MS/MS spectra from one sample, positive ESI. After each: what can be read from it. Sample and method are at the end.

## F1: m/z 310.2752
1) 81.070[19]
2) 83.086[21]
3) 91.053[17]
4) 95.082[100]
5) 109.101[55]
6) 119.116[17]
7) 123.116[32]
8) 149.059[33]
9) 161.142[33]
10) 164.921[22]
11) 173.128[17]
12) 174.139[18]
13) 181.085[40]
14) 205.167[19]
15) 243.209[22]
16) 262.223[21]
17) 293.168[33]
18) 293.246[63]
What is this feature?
Ion formula probably C19H36NO2+. Retention 10.6 min.

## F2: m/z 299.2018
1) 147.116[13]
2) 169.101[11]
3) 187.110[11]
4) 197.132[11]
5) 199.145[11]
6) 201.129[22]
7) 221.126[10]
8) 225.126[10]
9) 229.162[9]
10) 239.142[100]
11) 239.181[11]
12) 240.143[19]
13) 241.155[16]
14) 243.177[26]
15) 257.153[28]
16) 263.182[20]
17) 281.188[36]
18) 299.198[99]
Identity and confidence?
Ion formula probably C20H27O2+. Retention 10.7 min.
Fragment ions: 147.116: C11H15+; 169.101: C13H13+; 187.110: C13H15O+; 197.132: C15H17+; 201.129: C14H17O+; 225.126: C16H17O+; 239.142: C17H19O+; 239.181: C18H23+; 257.153: C17H21O2+; 281.188: C20H25O+; 299.198: precursor

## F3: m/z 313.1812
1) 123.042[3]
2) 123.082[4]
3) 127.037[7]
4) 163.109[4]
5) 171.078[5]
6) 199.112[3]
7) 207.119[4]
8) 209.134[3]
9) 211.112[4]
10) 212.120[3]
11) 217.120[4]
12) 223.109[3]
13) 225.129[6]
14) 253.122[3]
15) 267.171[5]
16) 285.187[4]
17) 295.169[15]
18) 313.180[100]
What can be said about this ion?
Ion formula probably C20H25O3+. Retention 10.2 min.
Fragment ions: 123.042: C7H7O2+; 127.037: C6H7O3+; 199.112: C14H15O+; 207.119: C16H15+; 209.134: C16H17+; 211.112: C15H15O+; 217.120: C14H17O2+; 223.109: C16H15O+; 225.129: C16H17O+; 253.122: C17H17O2+; 285.187: C19H25O2+; 295.169: C20H23O2+; 313.180: precursor

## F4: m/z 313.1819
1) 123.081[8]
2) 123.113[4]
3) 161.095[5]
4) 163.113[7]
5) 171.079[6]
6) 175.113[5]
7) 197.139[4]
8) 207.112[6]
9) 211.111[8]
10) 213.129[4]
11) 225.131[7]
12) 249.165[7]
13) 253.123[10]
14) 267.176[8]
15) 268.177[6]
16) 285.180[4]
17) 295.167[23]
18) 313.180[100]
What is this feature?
Ion formula probably C20H25O3+. Retention 10.3 min.
Fragment ions: 123.081: C8H11O+; 161.095: C11H13O+; 171.079: C12H11O+; 175.113: C12H15O+; 211.111: C15H15O+; 213.129: C15H17O+; 249.165: C19H21+; 253.123: C17H17O2+; 267.176: C19H23O+; 295.167: C20H23O2+; 313.180: precursor

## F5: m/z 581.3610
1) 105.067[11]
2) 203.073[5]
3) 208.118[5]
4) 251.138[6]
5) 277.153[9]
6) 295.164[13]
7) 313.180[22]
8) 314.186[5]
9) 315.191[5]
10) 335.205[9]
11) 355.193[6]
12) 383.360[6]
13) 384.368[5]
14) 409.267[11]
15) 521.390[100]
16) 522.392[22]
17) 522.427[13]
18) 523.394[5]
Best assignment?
Ion formula probably C34H49N2O6+. Another ion of the same compound would help confirm this. Much of the strong signal is not assigned to this ion. Retention 10.7 min.

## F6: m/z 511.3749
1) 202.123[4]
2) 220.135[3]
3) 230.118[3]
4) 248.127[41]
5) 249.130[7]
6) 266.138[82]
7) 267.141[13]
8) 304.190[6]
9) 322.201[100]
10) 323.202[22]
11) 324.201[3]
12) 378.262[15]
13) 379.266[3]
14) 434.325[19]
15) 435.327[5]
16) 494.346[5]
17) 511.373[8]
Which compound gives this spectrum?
Ion C28H51N2O6+, likely [M+NH4]+ of C28H47NO6; structure open. Retention 10.1 min.
Fragment ions: 202.123: C13H16NO+; 248.127: C14H18NO3+; 266.138: C14H20NO4+; 322.201: C18H28NO4+; 378.262: C22H36NO4+; 434.325: C26H44NO4+; 494.346: C28H48NO6+; 511.373: precursor

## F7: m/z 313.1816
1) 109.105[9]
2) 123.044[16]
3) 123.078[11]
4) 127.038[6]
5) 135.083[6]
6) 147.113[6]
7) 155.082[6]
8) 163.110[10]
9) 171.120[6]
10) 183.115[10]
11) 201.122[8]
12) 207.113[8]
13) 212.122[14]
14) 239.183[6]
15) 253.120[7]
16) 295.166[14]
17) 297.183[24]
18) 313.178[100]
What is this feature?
Ion formula probably C20H25O3+. Retention 10.8 min.

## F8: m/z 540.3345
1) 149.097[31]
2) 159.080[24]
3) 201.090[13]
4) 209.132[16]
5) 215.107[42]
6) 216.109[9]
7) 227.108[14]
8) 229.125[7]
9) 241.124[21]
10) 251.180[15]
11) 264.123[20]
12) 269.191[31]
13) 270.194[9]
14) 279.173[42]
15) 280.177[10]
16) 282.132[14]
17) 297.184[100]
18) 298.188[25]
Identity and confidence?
Ion formula probably C32H46NO6+. A better scan would help confirm this. Retention 10.6 min.
Fragment ions: 149.097: C10H13O+; 159.080: C11H11O+; 201.090: C13H13O2+; 209.132: C16H17+; 215.107: C14H15O2+; 227.108: C15H15O2+; 241.124: C16H17O2+; 251.180: C19H23+; 264.123: C14H18NO4+; 269.191: C19H25O+; 279.173: C20H23O+; 282.132: C14H20NO5+; 297.184: C20H25O2+

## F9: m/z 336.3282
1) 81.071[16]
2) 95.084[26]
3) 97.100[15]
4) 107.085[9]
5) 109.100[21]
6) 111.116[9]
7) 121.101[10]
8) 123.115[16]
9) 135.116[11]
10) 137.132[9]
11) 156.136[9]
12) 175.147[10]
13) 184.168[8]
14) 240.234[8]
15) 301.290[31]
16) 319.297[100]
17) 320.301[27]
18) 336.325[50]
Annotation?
Ion formula probably C22H42NO+. Retention 10.7 min.
Fragment ions: 81.071: C6H9+; 95.084: C7H11+; 97.100: C7H13+; 107.085: C8H11+; 109.100: C8H13+; 111.116: C8H15+; 121.101: C9H13+; 123.115: C9H15+; 135.116: C10H15+; 137.132: C10H17+; 156.136: C9H18NO+; 175.147: C13H19+; 184.168: C11H22NO+; 240.234: C15H30NO+; 301.290: C22H37+; 319.297: C22H39O+; 336.325: precursor

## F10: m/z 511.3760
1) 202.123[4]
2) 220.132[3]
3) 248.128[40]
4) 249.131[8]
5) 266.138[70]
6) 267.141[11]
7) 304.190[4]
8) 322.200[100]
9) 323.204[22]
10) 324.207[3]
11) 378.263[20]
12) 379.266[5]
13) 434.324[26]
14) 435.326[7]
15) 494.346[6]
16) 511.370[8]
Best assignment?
Ion C28H51N2O6+, likely [M+NH4]+ of C28H47NO6; structure open. Retention 10.1 min.
Fragment ions: 202.123: C13H16NO+; 248.128: C14H18NO3+; 266.138: C14H20NO4+; 322.200: C18H28NO4+; 378.263: C22H36NO4+; 434.324: C26H44NO4+; 494.346: C28H48NO6+; 511.370: precursor

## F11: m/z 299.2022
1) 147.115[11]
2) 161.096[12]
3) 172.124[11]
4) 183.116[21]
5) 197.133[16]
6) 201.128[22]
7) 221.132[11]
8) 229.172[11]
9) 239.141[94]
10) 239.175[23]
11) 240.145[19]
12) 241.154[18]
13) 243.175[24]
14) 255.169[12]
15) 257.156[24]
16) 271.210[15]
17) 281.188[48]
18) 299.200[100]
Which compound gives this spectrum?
Ion formula probably C20H27O2+. Retention 10.7 min.
Fragment ions: 147.115: C11H15+; 161.096: C11H13O+; 183.116: C14H15+; 197.133: C15H17+; 201.128: C14H17O+; 221.132: C17H17+; 239.141: C17H19O+; 243.175: C17H23O+; 257.156: C17H21O2+; 281.188: C20H25O+; 299.200: precursor

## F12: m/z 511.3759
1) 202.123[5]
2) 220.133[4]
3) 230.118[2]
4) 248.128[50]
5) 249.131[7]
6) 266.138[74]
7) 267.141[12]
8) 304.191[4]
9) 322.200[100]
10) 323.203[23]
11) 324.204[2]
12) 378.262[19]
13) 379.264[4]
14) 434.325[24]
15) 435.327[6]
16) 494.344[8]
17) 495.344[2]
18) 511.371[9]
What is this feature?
Ion C28H51N2O6+, likely [M+NH4]+ of C28H47NO6; structure open. Retention 10.0 min.
Fragment ions: 202.123: C13H16NO+; 248.128: C14H18NO3+; 266.138: C14H20NO4+; 322.200: C18H28NO4+; 378.262: C22H36NO4+; 434.325: C26H44NO4+; 494.344: C28H48NO6+; 511.371: precursor

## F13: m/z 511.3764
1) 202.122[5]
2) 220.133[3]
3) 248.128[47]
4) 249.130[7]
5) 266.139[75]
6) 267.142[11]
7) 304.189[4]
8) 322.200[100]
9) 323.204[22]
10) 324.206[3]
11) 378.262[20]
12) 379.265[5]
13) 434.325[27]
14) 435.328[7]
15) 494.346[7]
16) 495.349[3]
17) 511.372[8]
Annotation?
Ion C28H51N2O6+, likely [M+NH4]+ of C28H47NO6; structure open. Retention 10.1 min.
Fragment ions: 202.122: C13H16NO+; 248.128: C14H18NO3+; 266.139: C14H20NO4+; 322.200: C18H28NO4+; 378.262: C22H36NO4+; 434.325: C26H44NO4+; 494.346: C28H48NO6+; 511.372: precursor

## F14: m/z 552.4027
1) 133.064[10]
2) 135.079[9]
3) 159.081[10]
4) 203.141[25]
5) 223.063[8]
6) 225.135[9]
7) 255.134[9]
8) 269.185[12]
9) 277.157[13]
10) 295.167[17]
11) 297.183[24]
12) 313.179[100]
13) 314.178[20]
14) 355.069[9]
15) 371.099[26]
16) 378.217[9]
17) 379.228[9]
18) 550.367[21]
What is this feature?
Ion formula probably C30H54N3O6+. Another ion of the same compound would help confirm this. Retention 10.0 min.
Fragment ions: 133.064: C9H9O+; 135.079: C9H11O+; 159.081: C11H11O+; 255.134: C12H19N2O4+; 269.185: C14H25N2O3+; 313.179: C15H25N2O5+

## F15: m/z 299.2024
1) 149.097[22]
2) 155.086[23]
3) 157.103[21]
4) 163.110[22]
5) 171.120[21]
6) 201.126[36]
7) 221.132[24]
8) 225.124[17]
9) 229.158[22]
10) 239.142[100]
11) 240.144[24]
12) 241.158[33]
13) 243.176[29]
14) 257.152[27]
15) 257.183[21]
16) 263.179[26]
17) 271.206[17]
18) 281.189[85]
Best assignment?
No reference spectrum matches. Ranked ion formulas (unconfirmed): C20H27O2+ (score 0.81, explains 75%). Under C20H27O2+: fragments: 281.189 C20H25O+, 271.206 C19H27O+, 263.179 C20H23+, 257.152 C17H21O2+, 243.176 C17H23O+, 241.158 C17H21O+, 239.142 C17H19O+, 229.158 C16H21O+, 225.124 C16H17O+, 221.132 C17H17+, 201.126 C14H17O+, 163.110 C11H15O+, 155.086 C12H11+, 149.097 C10H13O+. Precursor loses H2O to 281.189, CO to 271.206, 2 H2O to 263.179. Retention 10.7 min.

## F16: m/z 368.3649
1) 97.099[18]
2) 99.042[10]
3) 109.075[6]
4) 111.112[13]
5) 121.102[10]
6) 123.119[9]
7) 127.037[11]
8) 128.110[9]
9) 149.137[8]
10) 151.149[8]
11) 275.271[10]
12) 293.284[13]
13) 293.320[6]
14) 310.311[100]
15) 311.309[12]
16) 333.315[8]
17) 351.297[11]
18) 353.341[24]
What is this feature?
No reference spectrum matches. Ranked ion formulas (unconfirmed): C22H46N3O+ (score 0.14, explains 69%). By mass alone: 151.149 C11H19+, 121.102 C9H13+, 97.099 C7H13+. Retention 10.1 min.

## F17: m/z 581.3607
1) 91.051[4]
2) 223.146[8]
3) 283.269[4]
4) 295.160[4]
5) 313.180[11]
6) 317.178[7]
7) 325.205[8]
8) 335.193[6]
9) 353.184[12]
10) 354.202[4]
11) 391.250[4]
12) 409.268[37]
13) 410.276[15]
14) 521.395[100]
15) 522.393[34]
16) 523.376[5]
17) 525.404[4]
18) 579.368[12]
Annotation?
Ion formula probably C34H49N2O6+. Another ion of the same compound would help confirm this. Much of the strong signal is not assigned to this ion. Retention 10.6 min.

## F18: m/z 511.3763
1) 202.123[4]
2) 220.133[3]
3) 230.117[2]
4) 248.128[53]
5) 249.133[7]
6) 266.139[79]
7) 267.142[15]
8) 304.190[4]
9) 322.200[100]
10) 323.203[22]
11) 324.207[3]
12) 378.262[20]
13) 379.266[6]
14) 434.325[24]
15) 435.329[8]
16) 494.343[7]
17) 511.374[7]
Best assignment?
Ion C28H51N2O6+, likely [M+NH4]+ of C28H47NO6; structure open. Retention 10.1 min.
Fragment ions: 202.123: C13H16NO+; 248.128: C14H18NO3+; 266.139: C14H20NO4+; 322.200: C18H28NO4+; 378.262: C22H36NO4+; 434.325: C26H44NO4+; 494.343: C28H48NO6+; 511.374: precursor

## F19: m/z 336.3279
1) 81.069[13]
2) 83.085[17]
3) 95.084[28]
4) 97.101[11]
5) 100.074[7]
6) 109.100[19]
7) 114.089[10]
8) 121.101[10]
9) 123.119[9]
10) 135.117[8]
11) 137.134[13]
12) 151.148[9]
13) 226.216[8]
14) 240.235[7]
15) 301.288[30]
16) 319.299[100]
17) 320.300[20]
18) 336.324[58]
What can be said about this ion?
Ion formula probably C22H42NO+. Retention 10.8 min.
Fragment ions: 81.069: C6H9+; 83.085: C6H11+; 95.084: C7H11+; 97.101: C7H13+; 100.074: C5H10NO+; 109.100: C8H13+; 114.089: C6H12NO+; 121.101: C9H13+; 135.117: C10H15+; 137.134: C10H17+; 151.148: C11H19+; 226.216: C14H28NO+; 301.288: C22H37+; 319.299: C22H39O+; 336.324: precursor

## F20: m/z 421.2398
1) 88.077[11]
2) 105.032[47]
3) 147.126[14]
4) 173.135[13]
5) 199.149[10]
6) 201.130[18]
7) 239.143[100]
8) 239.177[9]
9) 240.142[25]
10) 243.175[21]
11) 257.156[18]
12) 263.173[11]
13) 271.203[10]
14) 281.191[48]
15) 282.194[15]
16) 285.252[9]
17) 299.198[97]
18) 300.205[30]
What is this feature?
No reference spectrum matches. Formula: undetermined. By mass alone: 147.126 C5H15N4O+, 88.077 C4H10NO+. Retention 10.7 min.

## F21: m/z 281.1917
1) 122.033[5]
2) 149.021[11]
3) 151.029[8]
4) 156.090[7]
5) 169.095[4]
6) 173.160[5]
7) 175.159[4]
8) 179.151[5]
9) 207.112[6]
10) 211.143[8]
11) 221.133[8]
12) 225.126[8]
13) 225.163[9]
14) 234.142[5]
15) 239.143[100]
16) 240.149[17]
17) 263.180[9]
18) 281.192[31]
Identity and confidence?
Ion formula probably C20H25O+. A better scan would help confirm this. Retention 10.8 min.
Fragment ions: 221.133: C17H17+; 225.126: C16H17O+; 225.163: C17H21+; 239.143: C17H19O+; 263.180: C20H23+; 281.192: precursor

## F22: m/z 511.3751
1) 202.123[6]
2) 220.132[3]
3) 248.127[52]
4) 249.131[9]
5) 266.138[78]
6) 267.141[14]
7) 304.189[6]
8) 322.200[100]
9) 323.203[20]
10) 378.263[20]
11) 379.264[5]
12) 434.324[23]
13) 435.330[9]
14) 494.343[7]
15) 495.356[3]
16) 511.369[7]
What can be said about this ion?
Ion C28H51N2O6+, likely [M+NH4]+ of C28H47NO6; structure open. Retention 10.1 min.
Fragment ions: 202.123: C13H16NO+; 248.127: C14H18NO3+; 266.138: C14H20NO4+; 322.200: C18H28NO4+; 378.263: C22H36NO4+; 434.324: C26H44NO4+; 494.343: C28H48NO6+; 511.369: precursor

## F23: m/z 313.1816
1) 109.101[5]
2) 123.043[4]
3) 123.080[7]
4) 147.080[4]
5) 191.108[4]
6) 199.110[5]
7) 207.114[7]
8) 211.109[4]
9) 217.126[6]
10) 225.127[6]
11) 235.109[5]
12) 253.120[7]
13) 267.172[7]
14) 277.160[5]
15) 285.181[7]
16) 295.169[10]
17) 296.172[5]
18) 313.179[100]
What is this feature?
Ion formula probably C20H25O3+. Retention 10.3 min.
Fragment ions: 109.101: C8H13+; 123.043: C7H7O2+; 123.080: C8H11O+; 147.080: C10H11O+; 191.108: C12H15O2+; 199.110: C14H15O+; 211.109: C15H15O+; 225.127: C16H17O+; 235.109: C17H15O+; 253.120: C17H17O2+; 267.172: C19H23O+; 277.160: C20H21O+; 295.169: C20H23O2+; 313.179: precursor

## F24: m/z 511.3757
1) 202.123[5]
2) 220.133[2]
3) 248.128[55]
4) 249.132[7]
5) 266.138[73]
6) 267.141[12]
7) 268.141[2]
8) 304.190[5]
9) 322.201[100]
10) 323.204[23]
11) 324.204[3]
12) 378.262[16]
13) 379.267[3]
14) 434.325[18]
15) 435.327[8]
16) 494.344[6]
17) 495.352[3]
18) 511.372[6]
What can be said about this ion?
Ion C28H51N2O6+, likely [M+NH4]+ of C28H47NO6; structure open. Retention 10.0 min.
Fragment ions: 202.123: C13H16NO+; 248.128: C14H18NO3+; 266.138: C14H20NO4+; 322.201: C18H28NO4+; 378.262: C22H36NO4+; 434.325: C26H44NO4+; 494.344: C28H48NO6+; 511.372: precursor

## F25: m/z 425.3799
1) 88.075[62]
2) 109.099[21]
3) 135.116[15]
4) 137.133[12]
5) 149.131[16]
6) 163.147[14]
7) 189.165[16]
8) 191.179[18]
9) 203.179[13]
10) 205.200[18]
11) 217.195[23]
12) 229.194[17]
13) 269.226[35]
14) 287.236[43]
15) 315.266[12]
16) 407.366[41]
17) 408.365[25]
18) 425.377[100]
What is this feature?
Composition C30H49O+; not identified further. A better scan would help confirm this. Retention 10.8 min.
Candidates, with the chance of each: Protopanaxadiol, CC(C)=CCCC(C)(O)C1CCC2(C)C1C(O)CC1C3(C)CCC(O)C(C)(C)C3CCC12C as [M+H-2H2O]+, p=9%; CC(C)C(=O)CCC(C)C1CCC2(C)C3=C(CCC12C)C1(C)CCC(O)C(C)(C)C1CC3 as [M+H-H2O]+, p=5%; Faradiol, CC1=CCC2(C)C(O)CC3(C)C(CCC4C5(C)CCC(O)C(C)(C)C5CCC43C)C2C1C as [M+H-H2O]+, p=3%; something else, p=83%
Fragment ions: 109.099: C8H13+; 135.116: C10H15+; 137.133: C10H17+; 149.131: C11H17+; 163.147: C12H19+; 189.165: C14H21+; 191.179: C14H23+; 203.179: C15H23+; 217.195: C16H25+; 229.194: C17H25+; 269.226: C20H29+; 287.236: C20H31O+; 315.266: C22H35O+; 407.366: C30H47+; 425.377: precursor

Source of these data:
Species: Euphorbia weberbaueri
Mass spectrometer: Maxis II q-TOF
Study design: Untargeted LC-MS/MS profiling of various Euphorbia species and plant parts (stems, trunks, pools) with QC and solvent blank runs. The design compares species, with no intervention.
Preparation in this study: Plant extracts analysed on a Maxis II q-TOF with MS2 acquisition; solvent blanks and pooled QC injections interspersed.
Project: Various plant parts
